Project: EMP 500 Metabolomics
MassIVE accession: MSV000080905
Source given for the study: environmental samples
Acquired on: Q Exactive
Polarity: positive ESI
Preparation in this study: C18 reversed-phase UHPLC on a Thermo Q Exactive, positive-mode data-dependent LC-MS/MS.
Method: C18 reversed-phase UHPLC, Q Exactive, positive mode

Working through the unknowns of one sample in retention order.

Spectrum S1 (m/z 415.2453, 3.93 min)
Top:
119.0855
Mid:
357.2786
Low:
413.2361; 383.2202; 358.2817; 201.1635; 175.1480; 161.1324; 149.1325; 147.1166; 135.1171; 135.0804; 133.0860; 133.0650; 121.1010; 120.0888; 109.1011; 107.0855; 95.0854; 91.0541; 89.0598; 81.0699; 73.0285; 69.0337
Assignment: Ion formula probably C25H35O5+. Another ion of the same compound would help confirm this. Estimated probability 0.62.
Fragment ions: 119.0855 = C9H11+

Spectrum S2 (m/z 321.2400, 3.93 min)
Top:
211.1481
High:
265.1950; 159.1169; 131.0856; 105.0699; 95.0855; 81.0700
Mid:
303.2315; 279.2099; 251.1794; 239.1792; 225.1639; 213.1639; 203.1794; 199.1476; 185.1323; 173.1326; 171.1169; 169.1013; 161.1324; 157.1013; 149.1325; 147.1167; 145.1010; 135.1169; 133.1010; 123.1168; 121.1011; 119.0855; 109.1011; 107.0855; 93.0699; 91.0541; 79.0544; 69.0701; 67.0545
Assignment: Ion formula C18H34NaO3+; adduct and structure open. Another ion of the same compound would help confirm this. Estimated probability 0.98.
Fragment ions: 67.0545 = C5H7+; 69.0701 = C5H9+; 79.0544 = C6H7+; 81.0700 = C6H9+; 91.0541 = C7H7+; 93.0699 = C7H9+; 95.0855 = C7H11+; 105.0699 = C8H9+; 107.0855 = C8H11+; 109.1011 = C8H13+; 119.0855 = C9H11+; 121.1011 = C9H13+; 123.1168 = C9H15+; 131.0856 = C10H11+; 133.1010 = C10H13+; 135.1169 = C10H15+; 145.1010 = C11H13+; 147.1167 = C11H15+; 149.1325 = C11H17+; 159.1169 = C12H15+; 161.1324 = C12H17+; 173.1326 = C13H17+; 203.1794 = C15H23+

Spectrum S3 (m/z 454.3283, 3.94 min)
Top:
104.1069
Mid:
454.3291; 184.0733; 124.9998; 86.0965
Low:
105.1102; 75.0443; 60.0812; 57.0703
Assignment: Probably LPC O-14:0, C22H48NO6P, as [M+H]+. Estimated probability 0.81.
Fragment ions: 60.0812 = C3H10N+; 86.0965 = C5H12N+; 104.1069 = C5H14NO+; 124.9998 = C2H6O4P+; 184.0733 = C5H15NO4P+; 454.3291 = C22H49NO6P+ (precursor)

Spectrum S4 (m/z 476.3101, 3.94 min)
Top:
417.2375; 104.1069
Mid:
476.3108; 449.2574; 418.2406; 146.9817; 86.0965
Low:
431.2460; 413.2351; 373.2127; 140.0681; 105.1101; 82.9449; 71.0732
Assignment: Probably LPC O-14:0, C22H48NO6P, as [M+Na]+. Estimated probability 0.83.
Fragment ions: 86.0965 = C5H12N+; 104.1069 = C5H14NO+; 146.9817 = C2H5NaO4P+; 417.2375 = C19H39NaO6P+; 476.3108 = C22H48NNaO6P+ (precursor)

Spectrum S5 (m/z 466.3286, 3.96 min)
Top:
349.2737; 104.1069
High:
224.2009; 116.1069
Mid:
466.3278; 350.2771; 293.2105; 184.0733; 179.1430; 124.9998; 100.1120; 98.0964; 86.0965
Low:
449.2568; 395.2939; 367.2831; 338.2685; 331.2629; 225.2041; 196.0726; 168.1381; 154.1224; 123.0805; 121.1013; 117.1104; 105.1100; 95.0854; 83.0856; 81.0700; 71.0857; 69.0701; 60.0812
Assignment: C23H49NO6P+; most likely C23H48NO6P as [M+H]+. No structure assigned. Likely class: Glycerophospholipids. Estimated probability 0.86.
Fragment ions: 86.0965 = C5H12N+; 98.0964 = C6H12N+; 100.1120 = C6H14N+; 104.1069 = C5H14NO+; 116.1069 = C6H14NO+; 124.9998 = C2H6O4P+; 179.1430 = C12H19O+; 184.0733 = C5H15NO4P+; 224.2009 = C14H26NO+; 338.2685 = C20H36NO3+; 349.2737 = C22H37O3+; 466.3278 = C23H49NO6P+ (precursor)

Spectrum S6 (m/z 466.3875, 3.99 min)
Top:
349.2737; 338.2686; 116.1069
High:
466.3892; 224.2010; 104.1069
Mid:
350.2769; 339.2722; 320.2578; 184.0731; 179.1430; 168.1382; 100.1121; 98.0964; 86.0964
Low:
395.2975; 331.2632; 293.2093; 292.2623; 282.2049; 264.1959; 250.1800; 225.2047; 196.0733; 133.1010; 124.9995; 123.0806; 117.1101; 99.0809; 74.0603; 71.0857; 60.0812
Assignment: Ion formula probably C28H52NO4+. Estimated probability 0.66.
Fragment ions: 86.0964 = C5H12N+; 98.0964 = C6H12N+; 100.1121 = C6H14N+; 104.1069 = C5H14NO+; 116.1069 = C6H14NO+; 168.1382 = C10H18NO+; 179.1430 = C12H19O+; 224.2010 = C14H26NO+; 320.2578 = C20H34NO2+; 338.2686 = C20H36NO3+; 349.2737 = C22H37O3+; 466.3892 = C28H52NO4+ (precursor)

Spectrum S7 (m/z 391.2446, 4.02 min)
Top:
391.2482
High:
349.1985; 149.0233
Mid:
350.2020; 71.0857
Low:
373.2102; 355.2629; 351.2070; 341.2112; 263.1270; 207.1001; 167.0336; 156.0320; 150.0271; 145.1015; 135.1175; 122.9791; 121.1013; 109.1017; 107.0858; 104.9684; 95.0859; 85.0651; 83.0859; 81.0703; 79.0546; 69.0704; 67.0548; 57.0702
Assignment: Neutral losses: C3H6 to 349.1985. Small ions: 71.0857 C5H11+, 57.0702 C4H9+.

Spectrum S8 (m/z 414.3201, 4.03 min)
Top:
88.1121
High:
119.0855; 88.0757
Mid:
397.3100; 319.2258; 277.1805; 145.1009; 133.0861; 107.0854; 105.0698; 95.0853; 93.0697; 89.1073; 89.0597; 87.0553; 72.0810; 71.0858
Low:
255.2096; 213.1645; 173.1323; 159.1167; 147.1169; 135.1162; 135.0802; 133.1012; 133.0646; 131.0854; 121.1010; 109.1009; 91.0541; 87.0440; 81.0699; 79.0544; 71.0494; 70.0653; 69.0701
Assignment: Ion formula probably C23H44NO5+. Estimated probability 0.66.
Fragment ions: 70.0653 = C4H8N+; 71.0858 = C5H11+; 72.0810 = C4H10N+; 81.0699 = C6H9+; 87.0440 = C4H7O2+; 88.0757 = C4H10NO+; 88.1121 = C5H14N+; 93.0697 = C7H9+; 95.0853 = C7H11+; 105.0698 = C8H9+; 107.0854 = C8H11+; 109.1009 = C8H13+; 119.0855 = C9H11+; 121.1010 = C9H13+; 133.0646 = C9H9O+; 133.1012 = C10H13+; 145.1009 = C11H13+; 147.1169 = C11H15+; 319.2258 = C20H31O3+
Candidates for C23H40O5 [M+NH4]+, with the chance of each: Pimilprost, CCCCC(C)CC(O)C=CC1C(O)CC2CC(CCOCC(=O)OC)CC21, p=0.21; other, p=0.79

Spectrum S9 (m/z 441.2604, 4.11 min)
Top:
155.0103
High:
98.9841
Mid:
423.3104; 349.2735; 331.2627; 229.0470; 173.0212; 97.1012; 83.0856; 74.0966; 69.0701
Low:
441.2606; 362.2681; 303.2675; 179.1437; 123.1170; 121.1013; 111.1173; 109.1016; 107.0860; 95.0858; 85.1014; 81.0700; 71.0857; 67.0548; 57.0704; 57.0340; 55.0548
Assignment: A weak lead: LPG O-14:1, C20H41O8P, [M+H]+. Estimated probability 0.63.
Fragment ions: 57.0340 = C3H5O+; 57.0704 = C4H9+; 69.0701 = C5H9+; 71.0857 = C5H11+; 81.0700 = C6H9+; 83.0856 = C6H11+; 97.1012 = C7H13+; 98.9841 = H4O4P+; 155.0103 = C3H8O5P+; 173.0212 = C3H10O6P+; 229.0470 = C6H14O7P+; 441.2606 = C20H42O8P+ (precursor)

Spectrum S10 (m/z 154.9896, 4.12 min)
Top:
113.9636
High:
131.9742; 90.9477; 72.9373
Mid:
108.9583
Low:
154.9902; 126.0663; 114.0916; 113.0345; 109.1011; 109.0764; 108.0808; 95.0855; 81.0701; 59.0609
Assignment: Reads as inorganic or metal-containing ion. Estimated probability 0.80.

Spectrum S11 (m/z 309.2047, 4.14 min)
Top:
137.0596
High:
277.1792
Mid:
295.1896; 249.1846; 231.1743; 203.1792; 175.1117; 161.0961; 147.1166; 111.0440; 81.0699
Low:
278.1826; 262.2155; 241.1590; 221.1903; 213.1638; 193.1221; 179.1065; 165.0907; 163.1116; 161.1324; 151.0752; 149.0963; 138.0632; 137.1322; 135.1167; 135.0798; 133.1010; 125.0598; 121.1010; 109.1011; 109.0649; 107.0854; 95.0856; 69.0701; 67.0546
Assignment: C18H29O4+; most likely C18H28O4 as [M+H]+. No structure assigned. Estimated probability 0.80.
Fragment ions: 81.0699 = C6H9+; 111.0440 = C6H7O2+; 125.0598 = C7H9O2+; 135.1167 = C10H15+; 137.0596 = C8H9O2+; 147.1166 = C11H15+; 149.0963 = C10H13O+; 161.0961 = C11H13O+; 175.1117 = C12H15O+; 203.1792 = C15H23+; 231.1743 = C16H23O+; 249.1846 = C16H25O2+; 277.1792 = C17H25O3+; 295.1896 = C17H27O4+

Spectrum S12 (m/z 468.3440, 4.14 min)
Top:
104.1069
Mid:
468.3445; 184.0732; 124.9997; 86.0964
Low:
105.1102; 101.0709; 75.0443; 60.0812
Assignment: Probably LPC O-15:0, C23H50NO6P, as [M+H]+. Estimated probability 0.83.
Fragment ions: 86.0964 = C5H12N+; 104.1069 = C5H14NO+; 124.9997 = C2H6O4P+; 184.0732 = C5H15NO4P+; 468.3445 = C23H51NO6P+ (precursor)

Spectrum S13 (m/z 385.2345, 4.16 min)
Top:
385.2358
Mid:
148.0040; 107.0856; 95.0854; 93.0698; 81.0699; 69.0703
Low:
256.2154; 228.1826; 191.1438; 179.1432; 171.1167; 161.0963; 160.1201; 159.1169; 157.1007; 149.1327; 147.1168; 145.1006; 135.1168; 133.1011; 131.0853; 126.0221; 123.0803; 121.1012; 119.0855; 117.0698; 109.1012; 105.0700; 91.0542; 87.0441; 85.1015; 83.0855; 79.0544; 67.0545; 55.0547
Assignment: Ion formula probably C22H34NaO4+. Estimated probability 0.74.
Fragment ions: 55.0547 = C4H7+; 67.0545 = C5H7+; 69.0703 = C5H9+; 79.0544 = C6H7+; 81.0699 = C6H9+; 83.0855 = C6H11+; 85.1015 = C6H13+; 87.0441 = C4H7O2+; 91.0542 = C7H7+; 93.0698 = C7H9+; 95.0854 = C7H11+; 105.0700 = C8H9+; 107.0856 = C8H11+; 109.1012 = C8H13+; 117.0698 = C9H9+; 119.0855 = C9H11+; 121.1012 = C9H13+; 123.0803 = C8H11O+; 131.0853 = C10H11+; 133.1011 = C10H13+; 135.1168 = C10H15+; 145.1006 = C11H13+; 147.1168 = C11H15+; 149.1327 = C11H17+; 157.1007 = C12H13+; 159.1169 = C12H15+; 161.0963 = C11H13O+; 171.1167 = C13H15+; 179.1432 = C12H19O+; 191.1438 = C13H19O+; 385.2358 = C22H34NaO4+ (precursor)

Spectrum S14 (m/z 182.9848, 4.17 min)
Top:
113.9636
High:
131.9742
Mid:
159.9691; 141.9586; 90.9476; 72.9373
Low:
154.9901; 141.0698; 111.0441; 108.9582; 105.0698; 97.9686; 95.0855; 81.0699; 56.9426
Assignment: Reads as inorganic or metal-containing ion. Estimated probability 0.80.

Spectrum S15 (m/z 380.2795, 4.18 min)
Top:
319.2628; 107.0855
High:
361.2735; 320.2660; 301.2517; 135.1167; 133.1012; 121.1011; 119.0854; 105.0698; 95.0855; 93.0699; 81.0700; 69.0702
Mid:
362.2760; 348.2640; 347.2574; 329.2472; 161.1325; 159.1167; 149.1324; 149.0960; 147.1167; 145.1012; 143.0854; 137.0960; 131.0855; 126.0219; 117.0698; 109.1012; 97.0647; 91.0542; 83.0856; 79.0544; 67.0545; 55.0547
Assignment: A weak lead: FA 22:5;O2, C22H34O4, [M+NH4]+. Estimated probability 0.56.
Fragment ions: 55.0547 = C4H7+; 67.0545 = C5H7+; 69.0702 = C5H9+; 79.0544 = C6H7+; 81.0700 = C6H9+; 83.0856 = C6H11+; 91.0542 = C7H7+; 93.0699 = C7H9+; 95.0855 = C7H11+; 97.0647 = C6H9O+; 105.0698 = C8H9+; 107.0855 = C8H11+; 109.1012 = C8H13+; 117.0698 = C9H9+; 119.0854 = C9H11+; 121.1011 = C9H13+; 131.0855 = C10H11+; 133.1012 = C10H13+; 135.1167 = C10H15+; 137.0960 = C9H13O+; 143.0854 = C11H11+; 145.1012 = C11H13+; 147.1167 = C11H15+; 149.0960 = C10H13O+; 149.1324 = C11H17+; 159.1167 = C12H15+; 161.1325 = C12H17+; 301.2517 = C21H33O+; 319.2628 = C21H35O2+

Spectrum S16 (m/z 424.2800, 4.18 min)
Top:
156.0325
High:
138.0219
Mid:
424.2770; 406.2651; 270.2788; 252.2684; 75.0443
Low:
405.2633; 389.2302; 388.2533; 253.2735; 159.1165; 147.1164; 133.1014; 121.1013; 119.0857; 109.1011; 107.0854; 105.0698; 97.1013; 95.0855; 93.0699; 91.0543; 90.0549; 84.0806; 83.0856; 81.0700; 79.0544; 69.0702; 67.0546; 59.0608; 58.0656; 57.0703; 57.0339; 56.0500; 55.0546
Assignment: A weak lead: LPE O-15:1, C20H42NO6P, [M+H]+. This scan alone may not settle the call. Estimated probability 0.61.
Fragment ions: 58.0656 = C3H8N+; 67.0546 = C5H7+; 69.0702 = C5H9+; 75.0443 = C3H7O2+; 81.0700 = C6H9+; 109.1011 = C8H13+; 252.2684 = C17H34N+; 270.2788 = C17H36NO+
